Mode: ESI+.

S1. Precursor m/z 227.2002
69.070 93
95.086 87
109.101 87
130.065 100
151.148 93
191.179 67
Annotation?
The ion is C14H27O2+. Possibly formed in the source. Collision energy 28.
Peak assignments: m/z 69.070 C5H9+; m/z 95.086 C7H11+; m/z 109.101 C8H13+; m/z 151.148 C11H19+; m/z 191.179 C14H23+

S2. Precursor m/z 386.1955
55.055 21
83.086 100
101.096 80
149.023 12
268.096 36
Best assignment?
Tentative composition C22H28NO5+. Collision energy 28.
Peak assignments: m/z 55.055 C4H7+; m/z 83.086 C6H11+; m/z 101.096 C6H13O+; m/z 149.023 C8H5O3+

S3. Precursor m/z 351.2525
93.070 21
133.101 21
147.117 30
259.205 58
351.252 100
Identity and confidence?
Ion C21H35O4+, likely [M+H]+ of C21H34O4; structure open. Collision energy 28.
Chance of each structure for C21H34O4 [M+H]+: COC1CCC2(C)C(CCC3C4CCC(OC(C)=O)C4(C)CCC32)O1, p=0.12; CCC=CCC=C1CC1=CCCCCCCCC(=O)OC(CO)CO, p=0.08; none of these, p=0.80
Peak assignments: m/z 93.070 C7H9+; m/z 133.101 C10H13+; m/z 147.117 C11H15+; m/z 259.205 C18H27O+; m/z 351.252 precursor
